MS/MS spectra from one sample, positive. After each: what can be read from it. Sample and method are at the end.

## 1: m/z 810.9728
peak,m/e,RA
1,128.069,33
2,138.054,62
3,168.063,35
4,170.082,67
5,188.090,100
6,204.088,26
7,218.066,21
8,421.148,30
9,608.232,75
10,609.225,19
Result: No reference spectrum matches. No formula scored well. RT 2.2 min.

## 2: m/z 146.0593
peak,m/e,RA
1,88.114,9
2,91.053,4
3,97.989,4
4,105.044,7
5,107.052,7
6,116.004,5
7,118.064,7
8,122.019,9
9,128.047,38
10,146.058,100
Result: Ion formula probably C9H8NO+. RT 2.1 min.

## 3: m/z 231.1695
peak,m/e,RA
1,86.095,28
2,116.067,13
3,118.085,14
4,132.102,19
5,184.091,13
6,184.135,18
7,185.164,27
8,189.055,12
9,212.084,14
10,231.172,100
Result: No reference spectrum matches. Formula candidates: C11H23N2O3+ (score 0.35, explains 31%). Neutral losses: CH2O2 to 185.164. Fragments with one fitting formula: 132.102 C6H14NO2+, 118.085 C5H12NO2+, 86.095 C5H12N+. RT 0.9 min.

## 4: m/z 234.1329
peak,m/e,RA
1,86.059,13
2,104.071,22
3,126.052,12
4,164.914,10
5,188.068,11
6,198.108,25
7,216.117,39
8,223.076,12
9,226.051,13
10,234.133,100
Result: Ion C10H20NO5+, likely [M+H]+ of C10H19NO5; structure open. RT 1.1 min.

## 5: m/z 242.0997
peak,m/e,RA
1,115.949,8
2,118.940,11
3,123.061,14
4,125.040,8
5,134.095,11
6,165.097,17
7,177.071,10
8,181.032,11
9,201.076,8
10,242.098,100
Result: Composition C9H17NNaO5+; not identified further. Another ion of the same compound would help confirm this. RT 0.6 min.

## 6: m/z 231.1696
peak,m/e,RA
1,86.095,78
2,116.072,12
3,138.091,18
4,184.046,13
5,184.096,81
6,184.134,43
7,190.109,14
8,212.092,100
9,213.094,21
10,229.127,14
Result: Composition C11H23N2O3+; not identified further. A better scan would help confirm this. RT 0.8 min.

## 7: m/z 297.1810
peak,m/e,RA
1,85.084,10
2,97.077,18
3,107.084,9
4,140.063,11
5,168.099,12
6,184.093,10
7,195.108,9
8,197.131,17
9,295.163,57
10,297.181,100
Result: Ion formula probably C15H25N2O4+. A better scan would help confirm this. RT 2.2 min.

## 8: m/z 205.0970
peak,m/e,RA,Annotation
1,118.052,6,
2,118.066,14,
3,119.060,6,C7H7N2+ (C4H6O2 lost)
4,142.064,9,C10H8N+ (CH5NO2 lost)
5,144.080,12,C10H10N+ (CH3NO2 lost)
6,146.060,40,C9H8NO+ (C2H5NO lost)
7,170.057,7,
8,188.070,100,C11H10NO2+ (NH3 lost)
9,189.074,12,
10,205.098,7,precursor
Result: Likely Tryptophan, NC(Cc1c[nH]c2ccccc12)C(=O)O (C11H12N2O2, [M+H]+). Class: Indoles and derivatives. A better scan would help confirm this. RT 0.9 min.
Chance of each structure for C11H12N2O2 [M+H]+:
- Tryptophan, NC(Cc1c[nH]c2ccccc12)C(=O)O, p=87%
- none of these, p=13%

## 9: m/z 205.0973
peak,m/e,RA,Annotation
1,117.053,12,
2,118.064,27,C8H8N+ (piece *c1c[nH]c2ccccc12)
3,132.082,11,
4,140.049,5,C10H6N+ (CH7NO2 lost)
5,143.076,9,
6,146.058,58,C9H8NO+ (C2H5NO lost)
7,147.063,5,
8,155.076,6,
9,170.058,8,C11H8NO+ (H2O + NH3 lost)
10,188.070,100,C11H10NO2+ (NH3 lost)
Result: Likely Tryptophan, NC(Cc1c[nH]c2ccccc12)C(=O)O (C11H12N2O2, [M+H]+). A better scan would help confirm this. RT 0.9 min.
Chance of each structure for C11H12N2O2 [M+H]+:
- Tryptophan, NC(Cc1c[nH]c2ccccc12)C(=O)O, p=79%
- none of these, p=21%

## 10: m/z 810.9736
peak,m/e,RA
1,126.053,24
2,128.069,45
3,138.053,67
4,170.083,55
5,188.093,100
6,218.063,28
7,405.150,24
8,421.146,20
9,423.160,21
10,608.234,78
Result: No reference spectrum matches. No formula scored well. RT 2.2 min.

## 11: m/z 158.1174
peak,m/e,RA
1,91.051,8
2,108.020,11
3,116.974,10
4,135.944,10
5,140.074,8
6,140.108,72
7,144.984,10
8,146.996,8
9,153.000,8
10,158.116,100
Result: Ion formula probably C8H16NO2+. RT 1.0 min.

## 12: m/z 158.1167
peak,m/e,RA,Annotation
1,84.079,6,
2,106.992,14,
3,112.110,19,
4,130.062,11,
5,140.076,7,
6,140.106,100,C8H14NO+ (H2O lost)
7,140.152,12,
8,145.066,9,
9,153.958,7,
10,158.118,66,precursor
Result: Ion C8H16NO2+, likely [M+H]+ of C8H15NO2; structure open. A better scan would help confirm this. RT 1.0 min.
Chance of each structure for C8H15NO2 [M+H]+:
- 1-[(2S)-2-hydroxypropyl]piperidin-2-one, CC(O)CN1CCCCC1=O, p=21%
- none of these, p=79%

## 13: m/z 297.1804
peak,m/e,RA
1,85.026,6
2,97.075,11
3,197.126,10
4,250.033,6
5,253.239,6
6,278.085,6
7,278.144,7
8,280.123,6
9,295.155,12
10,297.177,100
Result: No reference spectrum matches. No formula scored well. Fragments with one fitting formula: 97.075 C5H9N2+. RT 2.2 min.

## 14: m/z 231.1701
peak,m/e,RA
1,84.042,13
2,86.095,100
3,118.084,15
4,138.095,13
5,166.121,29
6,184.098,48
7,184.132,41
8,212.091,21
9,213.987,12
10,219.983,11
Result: Composition C11H23N2O3+; not identified further. A better scan would help confirm this. Much of the strong signal is not assigned to this ion. RT 0.7 min.

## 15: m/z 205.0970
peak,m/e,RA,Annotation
1,118.942,5,
2,145.068,4,
3,146.059,14,C9H8NO+ (C2H5NO lost)
4,159.088,8,
5,188.070,100,C11H10NO2+ (NH3 lost)
6,189.074,6,
7,205.099,13,
Result: [M+H]+ of C11H12N2O2; best candidate, uncertain: Tryptophan, NC(Cc1c[nH]c2ccccc12)C(=O)O. A better scan would help confirm this. RT 0.8 min.
Chance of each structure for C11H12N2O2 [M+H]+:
- Tryptophan, NC(Cc1c[nH]c2ccccc12)C(=O)O, p=70%
- 2-(1H-indol-3-ylmethylamino)acetic acid, O=C(O)CNCc1c[nH]c2ccccc12, p=4%
- none of these, p=26%

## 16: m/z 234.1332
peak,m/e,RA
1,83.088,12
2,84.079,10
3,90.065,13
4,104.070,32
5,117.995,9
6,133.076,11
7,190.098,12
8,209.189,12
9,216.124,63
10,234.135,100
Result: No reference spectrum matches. No formula scored well. Fragments with one fitting formula: 133.076 C8H9N2+, 104.070 C4H10NO2+. RT 1.1 min.

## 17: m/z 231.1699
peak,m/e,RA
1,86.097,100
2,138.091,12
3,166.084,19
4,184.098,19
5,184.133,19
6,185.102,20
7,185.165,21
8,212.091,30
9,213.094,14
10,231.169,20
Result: Ion C11H23N2O3+, likely [M+H]+ of C11H22N2O3; structure open. RT 0.7 min.

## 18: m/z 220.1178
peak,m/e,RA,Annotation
1,85.063,5,
2,90.054,42,C3H8NO2+
3,103.075,6,C5H11O2+ (piece *C(O)C(C)(C)CO)
4,121.066,3,
5,124.073,3,
6,166.087,4,
7,174.110,4,
8,184.095,17,C9H14NO3+ (2 H2O lost)
9,202.108,40,C9H16NO4+ (H2O lost)
10,220.118,100,precursor
Result: Likely pantothenic acid, CC(C)(CO)C(O)C(=O)NCCC(=O)O (C9H17NO5, [M+H]+). A better scan would help confirm this. RT 0.6 min.
Chance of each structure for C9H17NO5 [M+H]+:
- pantothenic acid, CC(C)(CO)C(O)C(=O)NCCC(=O)O, p=87%
- none of these, p=13%

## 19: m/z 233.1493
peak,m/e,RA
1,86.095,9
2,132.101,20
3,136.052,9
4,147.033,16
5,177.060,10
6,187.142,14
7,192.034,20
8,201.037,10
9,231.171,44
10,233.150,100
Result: Ion formula probably C10H21N2O4+. RT 0.6 min.

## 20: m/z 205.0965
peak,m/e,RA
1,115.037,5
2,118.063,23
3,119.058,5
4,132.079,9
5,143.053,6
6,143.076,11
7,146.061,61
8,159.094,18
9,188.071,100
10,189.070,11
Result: Composition C11H13N2O2+; not identified further. A better scan would help confirm this. RT 0.9 min.

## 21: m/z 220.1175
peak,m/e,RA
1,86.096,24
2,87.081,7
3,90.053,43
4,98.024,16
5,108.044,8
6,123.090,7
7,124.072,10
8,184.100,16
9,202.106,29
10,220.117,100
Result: Composition C9H18NO5+; not identified further. RT 0.5 min.

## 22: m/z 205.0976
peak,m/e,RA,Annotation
1,97.005,9,
2,117.058,6,
3,118.062,16,
4,122.099,7,
5,125.059,7,C7H9O2+ (C4H4N2 lost)
6,127.059,7,
7,127.985,8,
8,146.059,8,C9H8NO+ (C2H5NO lost)
9,159.089,17,
10,188.070,100,C11H10NO2+ (NH3 lost)
Result: Likely Tryptophan, NC(Cc1c[nH]c2ccccc12)C(=O)O (C11H12N2O2, [M+H]+). Class: Indoles and derivatives. A better scan would help confirm this. RT 0.9 min.
Chance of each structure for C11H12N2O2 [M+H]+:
- Tryptophan, NC(Cc1c[nH]c2ccccc12)C(=O)O, p=87%
- none of these, p=13%

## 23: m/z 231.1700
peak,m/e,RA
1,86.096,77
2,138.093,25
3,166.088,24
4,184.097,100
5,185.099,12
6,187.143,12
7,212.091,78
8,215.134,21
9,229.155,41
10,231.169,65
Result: Composition C11H23N2O3+; not identified further. A better scan would help confirm this. RT 0.6 min.

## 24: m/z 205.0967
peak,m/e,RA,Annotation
1,114.978,5,
2,115.056,15,
3,118.067,14,
4,142.058,6,
5,143.071,8,
6,144.080,10,C10H10N+ (CH3NO2 lost)
7,146.059,44,C9H8NO+ (C2H5NO lost)
8,159.096,8,
9,188.071,100,C11H10NO2+ (NH3 lost)
10,189.076,13,
Result: Likely Tryptophan, NC(Cc1c[nH]c2ccccc12)C(=O)O (C11H12N2O2, [M+H]+). A better scan would help confirm this. RT 0.9 min.
Chance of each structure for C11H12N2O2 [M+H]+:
- Tryptophan, NC(Cc1c[nH]c2ccccc12)C(=O)O, p=87%
- none of these, p=13%

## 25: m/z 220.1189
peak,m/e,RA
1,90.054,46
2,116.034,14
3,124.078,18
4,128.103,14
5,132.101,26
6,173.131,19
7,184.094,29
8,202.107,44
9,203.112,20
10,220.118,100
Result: Composition C9H18NO5+; not identified further. A better scan would help confirm this. RT 0.5 min.

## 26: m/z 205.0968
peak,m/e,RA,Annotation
1,110.973,7,
2,118.065,17,C8H8N+ (piece *c1c[nH]c2ccccc12)
3,132.080,13,C9H10N+ (piece *Cc1c[nH]c2ccccc12)
4,142.063,9,
5,143.070,12,
6,144.078,15,
7,146.059,37,C9H8NO+ (C2H5NO lost)
8,161.114,7,
9,188.069,100,C11H10NO2+ (NH3 lost)
10,189.073,11,
Result: Likely Tryptophan, NC(Cc1c[nH]c2ccccc12)C(=O)O (C11H12N2O2, [M+H]+). Class: Indoles and derivatives. A better scan would help confirm this. RT 0.9 min.
Chance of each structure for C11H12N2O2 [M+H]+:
- Tryptophan, NC(Cc1c[nH]c2ccccc12)C(=O)O, p=87%
- none of these, p=13%

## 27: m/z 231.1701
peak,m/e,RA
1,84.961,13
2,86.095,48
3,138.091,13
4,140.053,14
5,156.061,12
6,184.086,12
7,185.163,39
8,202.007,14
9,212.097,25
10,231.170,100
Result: Composition C11H23N2O3+; not identified further. A better scan would help confirm this. RT 0.9 min.

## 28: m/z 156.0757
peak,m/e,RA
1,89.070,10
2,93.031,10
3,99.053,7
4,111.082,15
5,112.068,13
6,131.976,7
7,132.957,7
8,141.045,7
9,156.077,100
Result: Ion formula probably C6H10N3O2+. A better scan would help confirm this. RT 0.7 min.

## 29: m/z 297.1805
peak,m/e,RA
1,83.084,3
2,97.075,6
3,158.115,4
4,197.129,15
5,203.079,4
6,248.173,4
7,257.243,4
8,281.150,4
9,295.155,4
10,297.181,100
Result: Ion formula probably C15H25N2O4+. A better scan would help confirm this. RT 2.2 min.

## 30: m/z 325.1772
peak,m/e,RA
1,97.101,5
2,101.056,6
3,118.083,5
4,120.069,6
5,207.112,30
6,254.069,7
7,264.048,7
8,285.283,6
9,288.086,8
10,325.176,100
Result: Ion formula probably C16H25N2O5+. A better scan would help confirm this. RT 2.0 min.

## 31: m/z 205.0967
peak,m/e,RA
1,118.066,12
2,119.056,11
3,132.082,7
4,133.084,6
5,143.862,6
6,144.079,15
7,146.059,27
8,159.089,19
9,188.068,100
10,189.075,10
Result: Composition C11H13N2O2+; not identified further. A better scan would help confirm this. RT 0.9 min.

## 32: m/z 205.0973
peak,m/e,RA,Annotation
1,118.063,7,
2,144.078,9,
3,146.059,19,C9H8NO+ (C2H5NO lost)
4,159.094,10,
5,188.070,100,C11H10NO2+ (NH3 lost)
6,189.076,9,
Result: Likely Tryptophan, NC(Cc1c[nH]c2ccccc12)C(=O)O (C11H12N2O2, [M+H]+). A better scan would help confirm this. RT 0.8 min.
Chance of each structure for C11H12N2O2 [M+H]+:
- Tryptophan, NC(Cc1c[nH]c2ccccc12)C(=O)O, p=81%
- none of these, p=19%

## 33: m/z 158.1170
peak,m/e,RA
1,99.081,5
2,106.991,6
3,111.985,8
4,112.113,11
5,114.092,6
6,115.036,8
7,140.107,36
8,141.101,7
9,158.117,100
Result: Ion C8H16NO2+, likely [M+H]+ of C8H15NO2; structure open. RT 1.0 min.

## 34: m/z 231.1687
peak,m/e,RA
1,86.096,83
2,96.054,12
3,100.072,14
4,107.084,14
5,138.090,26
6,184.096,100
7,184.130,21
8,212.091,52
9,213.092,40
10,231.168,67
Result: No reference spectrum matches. No formula scored well. Fragments with one fitting formula: 107.084 C8H11+, 86.096 C5H12N+. RT 0.7 min.

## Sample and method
Species: Homo sapiens
Instrument: maXis
Sample: clinical group: healthy; method: reverse phase C18, ESI positive, maXis II; material: feces; extract: methanol-water (1:1)
Project: twin study
